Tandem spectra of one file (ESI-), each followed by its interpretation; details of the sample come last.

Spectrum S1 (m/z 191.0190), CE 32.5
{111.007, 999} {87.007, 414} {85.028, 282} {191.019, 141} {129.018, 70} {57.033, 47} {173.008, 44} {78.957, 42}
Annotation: Tentative composition C6H7O7-. This spectrum alone may not be enough to confirm it. Eluted at 12 s.

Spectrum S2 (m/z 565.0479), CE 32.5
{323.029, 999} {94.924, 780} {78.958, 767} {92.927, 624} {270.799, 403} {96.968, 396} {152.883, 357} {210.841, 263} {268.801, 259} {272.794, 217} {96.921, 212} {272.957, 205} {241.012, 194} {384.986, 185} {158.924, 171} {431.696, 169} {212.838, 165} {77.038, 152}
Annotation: C15H23N2O17P2-; most likely C15H24N2O17P2 as [M-H]-. No structure assigned. Much of the strong signal is not assigned to this ion. Eluted at 12 s.

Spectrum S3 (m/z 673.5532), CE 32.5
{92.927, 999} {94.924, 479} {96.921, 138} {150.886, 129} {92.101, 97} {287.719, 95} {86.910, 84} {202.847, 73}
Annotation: Reads as inorganic or metal-containing ion. Estimated probability 0.65. Eluted at 15 s.

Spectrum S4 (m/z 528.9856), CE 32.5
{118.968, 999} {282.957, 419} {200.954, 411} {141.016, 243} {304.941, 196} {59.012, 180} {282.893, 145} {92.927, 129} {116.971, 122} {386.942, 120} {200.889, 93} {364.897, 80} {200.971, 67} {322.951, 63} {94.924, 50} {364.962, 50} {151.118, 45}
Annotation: Reads as inorganic or metal-containing ion. Estimated probability 0.80. The spectrum may be mixed. Eluted at 20 s.

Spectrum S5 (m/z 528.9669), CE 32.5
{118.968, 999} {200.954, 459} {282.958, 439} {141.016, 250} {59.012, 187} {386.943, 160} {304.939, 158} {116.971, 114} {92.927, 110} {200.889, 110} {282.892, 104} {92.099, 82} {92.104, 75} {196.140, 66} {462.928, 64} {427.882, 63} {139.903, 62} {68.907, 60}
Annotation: Reads as inorganic or metal-containing ion. Estimated probability 0.80. The spectrum may be mixed. Eluted at 22 s.

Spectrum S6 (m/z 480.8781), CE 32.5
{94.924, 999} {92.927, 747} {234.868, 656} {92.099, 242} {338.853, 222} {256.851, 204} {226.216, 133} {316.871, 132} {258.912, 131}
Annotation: Reads as inorganic or metal-containing ion. Estimated probability 0.80. The spectrum may be mixed. Eluted at 22 s.

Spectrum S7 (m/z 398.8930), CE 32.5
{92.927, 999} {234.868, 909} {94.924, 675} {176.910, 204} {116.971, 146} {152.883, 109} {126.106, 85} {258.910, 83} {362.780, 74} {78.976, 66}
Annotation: Reads as inorganic or metal-containing ion. Estimated probability 0.80. The spectrum may be mixed. Eluted at 22 s.

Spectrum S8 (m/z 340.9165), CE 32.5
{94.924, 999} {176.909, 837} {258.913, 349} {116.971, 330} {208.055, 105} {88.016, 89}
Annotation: Reads as inorganic or metal-containing ion. Estimated probability 0.80. Eluted at 26 s.

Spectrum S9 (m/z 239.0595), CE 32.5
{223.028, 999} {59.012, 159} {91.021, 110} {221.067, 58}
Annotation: Tentative formulas, best first: C8H15O6S- (38% of fragment height). Eluted at 78 s.

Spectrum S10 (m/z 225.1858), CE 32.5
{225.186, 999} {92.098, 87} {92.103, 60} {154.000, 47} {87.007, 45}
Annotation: Tentative composition C14H25O2-. Eluted at 129 s.

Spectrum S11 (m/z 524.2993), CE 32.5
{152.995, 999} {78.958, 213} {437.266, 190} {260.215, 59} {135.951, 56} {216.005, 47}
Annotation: Probably LPE 18:1, C23H46NO7P, as [M+HCOO]-. This ion alone may not settle the call. Estimated probability 0.79. Eluted at 132 s.
Fragment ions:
- m/z 437.266 C21H42O7P- (C3H5NO2 lost)
- m/z 152.995 C3H6O5P-

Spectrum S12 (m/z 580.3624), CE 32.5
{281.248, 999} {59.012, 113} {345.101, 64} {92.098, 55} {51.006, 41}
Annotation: Tentative composition C28H55NO9P-. Estimated probability 0.63. Eluted at 134 s.
Fragment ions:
- m/z 281.248 C18H33O2-

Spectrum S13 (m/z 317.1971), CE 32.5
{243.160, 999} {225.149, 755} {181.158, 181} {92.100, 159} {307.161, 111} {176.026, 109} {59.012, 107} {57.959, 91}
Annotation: Tentative formulas, best first: C16H29O6- (47% of fragment height). Top candidate: [M-H]- of C16H30O6. If C16H29O6-: peaks explained: 243.160 C13H23O4-, 225.149 C13H21O3-. Eluted at 138 s.

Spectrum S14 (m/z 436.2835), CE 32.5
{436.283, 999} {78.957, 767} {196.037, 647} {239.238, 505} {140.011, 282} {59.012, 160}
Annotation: Composition C21H43NO6P-; not identified further. This scan alone may not settle the call. Eluted at 141 s.

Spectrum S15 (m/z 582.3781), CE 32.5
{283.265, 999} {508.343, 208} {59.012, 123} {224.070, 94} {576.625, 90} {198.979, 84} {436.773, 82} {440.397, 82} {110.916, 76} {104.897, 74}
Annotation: Tentatively the lipid LPC 18:0 (C26H54NO7P, [M+CH3COO]-). This scan alone may not settle the call. Estimated probability 0.62. Eluted at 147 s.
Fragment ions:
- m/z 283.265 C18H35O2-
- m/z 224.070 C7H15NO5P-

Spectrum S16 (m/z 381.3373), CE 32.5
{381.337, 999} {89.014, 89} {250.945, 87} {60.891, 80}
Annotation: Tentative composition C24H45O3-. Eluted at 153 s.

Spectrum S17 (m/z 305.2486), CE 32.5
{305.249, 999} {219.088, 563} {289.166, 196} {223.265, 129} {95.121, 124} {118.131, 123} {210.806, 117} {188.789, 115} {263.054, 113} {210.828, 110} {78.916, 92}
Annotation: Tentative composition C20H33O2-. Much of the strong signal is not assigned to this ion. Eluted at 156 s.

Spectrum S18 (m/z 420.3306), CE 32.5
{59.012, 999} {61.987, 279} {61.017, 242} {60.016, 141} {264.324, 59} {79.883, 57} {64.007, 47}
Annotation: No confident match or formula. Eluted at 165 s.

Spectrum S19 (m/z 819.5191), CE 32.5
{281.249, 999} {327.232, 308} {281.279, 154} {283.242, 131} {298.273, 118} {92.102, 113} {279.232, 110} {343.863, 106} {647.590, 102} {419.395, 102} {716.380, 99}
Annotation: Tentative composition C46H76O10P-. Eluted at 173 s.
Fragment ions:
- m/z 327.232 C22H31O2-
- m/z 283.242 C21H31-
- m/z 281.249 C18H33O2-
- m/z 279.232 C18H31O2-

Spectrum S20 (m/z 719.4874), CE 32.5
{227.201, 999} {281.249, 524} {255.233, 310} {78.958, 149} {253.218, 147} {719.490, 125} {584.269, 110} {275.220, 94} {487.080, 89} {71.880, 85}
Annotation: Tentative composition C38H72O10P-. Eluted at 175 s.
Fragment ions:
- m/z 719.490 precursor
- m/z 281.249 C18H33O2-
- m/z 255.233 C16H31O2-
- m/z 253.218 C16H29O2-
- m/z 227.201 C14H27O2-

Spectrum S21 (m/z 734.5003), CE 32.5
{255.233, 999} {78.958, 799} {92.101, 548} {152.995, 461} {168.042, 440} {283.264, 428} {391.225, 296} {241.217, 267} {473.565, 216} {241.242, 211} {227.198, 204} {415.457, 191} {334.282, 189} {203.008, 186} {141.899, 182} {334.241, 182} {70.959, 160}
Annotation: Tentative composition C38H73NO10P-. Estimated probability 0.65. Eluted at 178 s.
Fragment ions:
- m/z 391.225 C19H36O6P-
- m/z 283.264 C18H35O2-
- m/z 255.233 C16H31O2-
- m/z 241.217 C15H29O2-
- m/z 203.008 C6H5NO7-•
- m/z 168.042 C4H11NO4P-
- m/z 152.995 C3H6O5P-

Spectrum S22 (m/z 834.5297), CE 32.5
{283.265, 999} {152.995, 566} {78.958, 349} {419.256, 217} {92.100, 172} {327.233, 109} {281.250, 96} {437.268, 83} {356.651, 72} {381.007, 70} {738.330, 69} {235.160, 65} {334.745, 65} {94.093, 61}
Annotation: Tentatively the lipid PS 40:6 (C46H78NO10P, [M-H]-). This spectrum alone may not be enough to confirm it. Estimated probability 0.55. Eluted at 183 s.
Fragment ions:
- m/z 437.268 C21H42O7P-
- m/z 419.256 C21H40O6P-
- m/z 327.233 C22H31O2-
- m/z 283.265 C18H35O2-
- m/z 152.995 C3H6O5P-

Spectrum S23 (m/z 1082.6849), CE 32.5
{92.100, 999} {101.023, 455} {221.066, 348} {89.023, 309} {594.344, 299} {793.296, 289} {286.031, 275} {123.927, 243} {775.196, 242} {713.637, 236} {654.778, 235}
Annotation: Tentative composition C54H100NO20-. Much of the strong signal is not assigned to this ion. Eluted at 184 s.

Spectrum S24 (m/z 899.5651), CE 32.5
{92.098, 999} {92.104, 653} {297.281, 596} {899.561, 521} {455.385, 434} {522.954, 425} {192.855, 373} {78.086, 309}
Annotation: Tentative composition C48H84O13P-. This scan alone may not settle the call. Much of the strong signal is not assigned to this ion. Eluted at 185 s.

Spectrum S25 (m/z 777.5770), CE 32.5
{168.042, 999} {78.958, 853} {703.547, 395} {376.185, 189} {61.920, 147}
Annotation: C41H82N2O9P-; most likely C39H79N2O7P as [M+CH3COO]-. No structure assigned. Eluted at 185 s.

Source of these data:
Species: Homo sapiens
Mass spectrometer: Thermo Q Exactive Orbitrap
Preparation in this study: Frozen cell pellets extracted with cold methanol (2 million cells/mL), vortexed 30 min at 4 C, centrifuged. Reversed-phase C18 UHPLC on Q Exactive Orbitrap, positive and negative ion modes, full MS 125-1500 m/z plus top 10 MS2.
Strain: A375
Extract: methanol
Material: melanoma cells
Method: negative ion mode, C18 reversed phase
Sample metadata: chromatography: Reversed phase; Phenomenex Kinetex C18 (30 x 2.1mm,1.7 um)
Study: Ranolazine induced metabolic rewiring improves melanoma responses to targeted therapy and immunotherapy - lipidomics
